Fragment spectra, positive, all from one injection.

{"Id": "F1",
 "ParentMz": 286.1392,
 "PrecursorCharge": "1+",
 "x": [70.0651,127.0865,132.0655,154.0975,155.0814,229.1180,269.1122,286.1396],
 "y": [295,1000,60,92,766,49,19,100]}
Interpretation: Likely Glycyl-prolyl-hydroxyproline, NCC(=O)N1CCCC1C(=O)N1CC(O)CC1C(=O)O or a close isomer (C12H19N3O5, [M+H]+). tR 2.9 min.
Possible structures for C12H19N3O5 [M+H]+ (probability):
- Glycyl-prolyl-hydroxyproline, NCC(=O)N1CCCC1C(=O)N1CC(O)CC1C(=O)O (0.78)
- Gly-Pro-Hyp, NCC(=O)N1CCCC1C(=O)N1CCC(O)C1C(=O)O (0.03)
- other (0.19)
Assigned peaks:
- 286.1396 precursor
- 229.1180 C10H17N2O4+ (C2H3NO lost)
- 155.0814 C7H11N2O2+ (C5H9NO3 lost)
- 154.0975 C7H12N3O+ (C5H8O4 lost)
- 132.0655 C5H10NO3+ (C7H10N2O2 lost)
- 127.0865 C6H11N2O+ (C6H9NO4 lost)
- 70.0651 C4H8N+

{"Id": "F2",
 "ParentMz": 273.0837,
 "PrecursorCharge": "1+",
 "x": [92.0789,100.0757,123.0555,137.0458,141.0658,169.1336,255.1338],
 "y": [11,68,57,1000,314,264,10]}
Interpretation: The ion at 137.0458 would be the monomer if this is a proton-bound dimer. By mass alone: 141.0658 C6H9N2O2+, 137.0458 C5H5N4O+, 123.0555 C6H7N2O+, 100.0757 C5H10NO+. tR 2.9 min.

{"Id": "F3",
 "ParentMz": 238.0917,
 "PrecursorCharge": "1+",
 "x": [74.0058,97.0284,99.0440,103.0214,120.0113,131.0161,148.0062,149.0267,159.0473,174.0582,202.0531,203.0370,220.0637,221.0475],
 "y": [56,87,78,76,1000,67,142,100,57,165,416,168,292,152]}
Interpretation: By mass alone: 99.0440 C5H7O2+. tR 2.9 min.

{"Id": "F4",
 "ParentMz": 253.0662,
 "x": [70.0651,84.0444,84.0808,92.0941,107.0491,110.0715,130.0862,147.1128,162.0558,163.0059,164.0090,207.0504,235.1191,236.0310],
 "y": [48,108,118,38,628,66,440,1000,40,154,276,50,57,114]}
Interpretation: Unknown. tR 2.9 min.

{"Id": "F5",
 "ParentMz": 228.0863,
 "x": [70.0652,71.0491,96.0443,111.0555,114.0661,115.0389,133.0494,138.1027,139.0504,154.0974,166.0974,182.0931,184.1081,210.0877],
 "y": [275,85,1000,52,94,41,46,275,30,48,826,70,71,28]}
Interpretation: Ion formula C10H14NO5+; adduct and structure open. A better scan would help confirm this. tR 2.9 min.
Possible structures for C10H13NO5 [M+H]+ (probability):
- O=c1ccn(C2OC(CO)C(O)C2O)cc1 (0.30)
- O=c1ccccn1C1OC(CO)C(O)C1O (0.18)
- other (0.52)
Assigned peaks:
- 133.0494 C5H9O4+ (C5H5NO lost)
- 115.0389 C5H7O3+ (C5H7NO2 lost)
- 96.0443 C5H6NO+ (C5H8O4 lost)
- 71.0491 C4H7O+ (C6H7NO4 lost)
- 70.0652 C4H8N+ (C6H6O5 lost)

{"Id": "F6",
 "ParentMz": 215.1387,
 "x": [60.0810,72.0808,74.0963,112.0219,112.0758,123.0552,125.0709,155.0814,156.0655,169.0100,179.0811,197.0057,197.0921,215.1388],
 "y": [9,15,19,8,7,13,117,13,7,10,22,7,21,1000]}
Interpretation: Ion formula C10H19N2O3+; adduct and structure open. A better scan would help confirm this. tR 3.0 min.
Assigned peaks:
- 215.1388 precursor
- 156.0655 C7H10NO3+ (C3H9N lost)
- 155.0814 C7H11N2O2+ (C3H8O lost)
- 125.0709 C6H9N2O+ (C4H10O2 lost)
- 112.0758 C6H10NO+ (C4H9NO2 lost)
- 74.0963 C4H12N+ (C6H7NO3 lost)
- 72.0808 C4H10N+ (C6H9NO3 lost)
- 60.0810 C3H10N+ (C7H9NO3 lost)

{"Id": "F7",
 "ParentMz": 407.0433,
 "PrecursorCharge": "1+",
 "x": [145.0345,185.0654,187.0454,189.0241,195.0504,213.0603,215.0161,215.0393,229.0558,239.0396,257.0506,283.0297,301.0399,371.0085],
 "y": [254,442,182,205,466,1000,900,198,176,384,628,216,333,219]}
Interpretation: Ranked ion formulas (unconfirmed): C12H16NaO14+ (score 0.30, explains 84%). tR 2.9 min.

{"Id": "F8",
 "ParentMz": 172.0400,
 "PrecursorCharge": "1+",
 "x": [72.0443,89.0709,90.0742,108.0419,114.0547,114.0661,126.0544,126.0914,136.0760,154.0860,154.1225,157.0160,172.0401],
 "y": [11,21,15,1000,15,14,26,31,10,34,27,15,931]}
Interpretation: Ion C5H11NNaO2S+, likely [M+Na]+ of C5H11NO2S; structure open. tR 2.9 min.
Assigned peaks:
- 172.0401 precursor
- 108.0419 C4H7NNaO+ (CH4OS lost)

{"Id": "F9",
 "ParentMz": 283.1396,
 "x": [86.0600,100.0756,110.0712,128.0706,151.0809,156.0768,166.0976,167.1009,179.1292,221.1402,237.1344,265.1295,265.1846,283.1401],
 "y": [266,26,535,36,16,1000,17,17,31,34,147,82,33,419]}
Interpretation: Tentatively CC(=O)NCCCC(=O)NC(Cc1cnc[nH]1)C(=O)O (C12H18N4O4, [M+H]+). tR 3.0 min.
Possible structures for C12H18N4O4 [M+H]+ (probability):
- CC(=O)NCCCC(=O)NC(Cc1cnc[nH]1)C(=O)O (0.57)
- other (0.43)
Assigned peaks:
- 283.1401 precursor
- 265.1295 C12H17N4O3+ (H2O lost)
- 237.1344 C11H17N4O2+ (CH2O2 lost)
- 156.0768 C6H10N3O2+ (C6H9NO2 lost)
- 110.0712 C5H8N3+ (C7H11NO4 lost)
- 86.0600 C4H8NO+ (C8H11N3O3 lost)

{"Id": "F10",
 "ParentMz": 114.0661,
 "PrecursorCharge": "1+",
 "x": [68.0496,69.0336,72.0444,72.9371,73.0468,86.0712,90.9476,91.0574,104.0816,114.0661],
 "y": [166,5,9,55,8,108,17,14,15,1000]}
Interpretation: Ion formula probably C4H8N3O+. tR 3.0 min.

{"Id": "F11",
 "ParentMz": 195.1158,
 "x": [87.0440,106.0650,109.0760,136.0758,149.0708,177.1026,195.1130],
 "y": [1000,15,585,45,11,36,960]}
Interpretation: Ranked ion formulas (unconfirmed): C7H19N2O2S+ (score 0.78, explains 79%). If right, neutral C7H18N2O2S, [M+H]+. If C7H19N2O2S+: fragments: 109.0760 C6H9N2+, 87.0440 C4H7O2+. tR 2.9 min.

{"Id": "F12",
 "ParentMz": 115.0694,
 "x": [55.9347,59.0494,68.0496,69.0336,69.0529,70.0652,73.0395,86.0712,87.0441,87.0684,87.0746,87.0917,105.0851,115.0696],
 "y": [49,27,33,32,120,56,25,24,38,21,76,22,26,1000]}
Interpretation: Ion formula C4H8N3O+; adduct and structure open. What was isolated is the M+1 isotope of that ion. tR 3.0 min.

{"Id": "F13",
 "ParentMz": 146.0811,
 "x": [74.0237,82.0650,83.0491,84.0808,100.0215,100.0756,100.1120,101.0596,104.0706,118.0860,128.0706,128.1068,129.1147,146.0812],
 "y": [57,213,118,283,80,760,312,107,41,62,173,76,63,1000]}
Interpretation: Ion C6H12NO3+, likely [M+H]+ of C6H11NO3; structure open. tR 3.0 min.
Possible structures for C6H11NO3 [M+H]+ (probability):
- O=C(O)C1CCC(O)CN1 (0.05)
- 2-amino-3-(hydroxymethyl)pent-3-enoic acid, CC=C(CO)C(N)C(=O)O (0.04)
- N-butyrylglycine, CCCC(=O)NCC(=O)O (0.03)
- other (0.88)
Assigned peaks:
- 146.0812 precursor
- 128.0706 C6H10NO2+ (H2O lost)
- 118.0860 C5H12NO2+ (CO lost)
- 104.0706 C4H10NO2+ (C2H2O lost)
- 101.0596 C5H9O2+ (CH3NO lost)
- 100.0756 C5H10NO+ (CH2O2 lost)
- 84.0808 C5H10N+ (CH2O3 lost)
- 83.0491 C5H7O+ (CH5NO2 lost)
- 82.0650 C5H8N+ (CH2O2 + H2O lost)
- 74.0237 C2H4NO2+ (C4H8O lost)

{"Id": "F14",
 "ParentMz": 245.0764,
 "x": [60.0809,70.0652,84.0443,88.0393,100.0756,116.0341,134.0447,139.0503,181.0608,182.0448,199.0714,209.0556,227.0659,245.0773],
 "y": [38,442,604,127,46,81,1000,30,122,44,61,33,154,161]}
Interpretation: [M+H]+ of C9H12N2O6; a weak lead is PyroGlu-Asp, O=C(O)CC(NC(=O)C1CCC(=O)N1)C(=O)O or something close to it. tR 3.0 min.
Possible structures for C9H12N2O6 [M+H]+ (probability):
- PyroGlu-Asp, O=C(O)CC(NC(=O)C1CCC(=O)N1)C(=O)O (0.65)
- other (0.35)
Assigned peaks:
- 245.0773 precursor
- 227.0659 C9H11N2O5+ (H2O lost)
- 199.0714 C8H11N2O4+ (CH2O2 lost)
- 182.0448 C8H8NO4+ (CH5NO2 lost)
- 181.0608 C8H9N2O3+ (CH2O2 + H2O lost)
- 134.0447 C4H8NO4+ (C5H5NO2 lost)
- 116.0341 C4H6NO3+ (C5H7NO3 lost)
- 100.0756 C5H10NO+ (C4H3NO5 lost)
- 88.0393 C3H6NO2+ (C6H7NO4 lost)
- 84.0443 C4H6NO+ (C5H7NO5 lost)
- 70.0652 C4H8N+ (C5H5NO6 lost)

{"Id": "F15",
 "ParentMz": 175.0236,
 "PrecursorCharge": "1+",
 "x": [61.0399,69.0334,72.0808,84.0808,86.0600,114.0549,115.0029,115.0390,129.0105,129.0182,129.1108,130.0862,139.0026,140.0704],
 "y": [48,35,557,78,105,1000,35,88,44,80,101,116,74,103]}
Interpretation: Ion formula C6H7O6+; adduct and structure open. Much of the strong signal is not assigned to this ion. tR 3.0 min.

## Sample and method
Source: Homo sapiens
Preparation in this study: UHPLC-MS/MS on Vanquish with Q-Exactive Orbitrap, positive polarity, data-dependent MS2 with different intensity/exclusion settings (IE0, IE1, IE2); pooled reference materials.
Material: urine
Method: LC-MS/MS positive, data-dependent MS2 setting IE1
Treatment: smokers
Study: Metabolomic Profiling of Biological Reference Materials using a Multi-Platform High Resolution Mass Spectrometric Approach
